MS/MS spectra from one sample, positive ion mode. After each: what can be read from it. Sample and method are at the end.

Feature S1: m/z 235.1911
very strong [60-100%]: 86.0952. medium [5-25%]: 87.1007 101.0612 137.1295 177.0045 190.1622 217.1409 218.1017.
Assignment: By mass alone: 86.0952 C5H12N+. Commonly read as 86.0952 (leucine or isoleucine immonium), though other structures fit. Formula candidates: C13H23N4+ 0.11. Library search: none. Eluted at 78 s.

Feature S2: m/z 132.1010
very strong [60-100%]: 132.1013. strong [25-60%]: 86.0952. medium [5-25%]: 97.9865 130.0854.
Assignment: Neutral losses: CH2O2 to 86.0952. C6H14NO2+; most likely C6H13NO2 as [M+H]+. No structure assigned. Class: Carboxylic acids and derivatives. Eluted at 238 s.
Ranked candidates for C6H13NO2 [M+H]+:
Leucine, CC(C)CC(N)C(=O)O 0.34
Isoleucine, CCC(C)C(N)C(=O)O 0.04
something else 0.62

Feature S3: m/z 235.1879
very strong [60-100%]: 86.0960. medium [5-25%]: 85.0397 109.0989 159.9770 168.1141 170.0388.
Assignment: By mass alone: 86.0960 C5H12N+. Commonly read as 86.0960 (leucine or isoleucine immonium), though other structures fit. No formula scored well. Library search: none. Eluted at 345 s.

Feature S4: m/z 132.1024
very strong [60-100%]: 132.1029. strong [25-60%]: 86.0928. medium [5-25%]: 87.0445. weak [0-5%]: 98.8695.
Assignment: Neutral losses: C2H7N to 87.0445. Ion formula C6H14NO2+; adduct and structure open. Eluted at 384 s.

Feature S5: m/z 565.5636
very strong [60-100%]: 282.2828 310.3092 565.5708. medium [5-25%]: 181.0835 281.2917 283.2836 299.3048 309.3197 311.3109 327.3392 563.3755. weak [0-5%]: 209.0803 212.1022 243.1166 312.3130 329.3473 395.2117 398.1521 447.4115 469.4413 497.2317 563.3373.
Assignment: Ion formula C36H73N2O2+; adduct and structure open. This scan alone may not settle the call. Eluted at 572 s.

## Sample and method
Mass spectrometer: maXis
Run details: run type: blank
Data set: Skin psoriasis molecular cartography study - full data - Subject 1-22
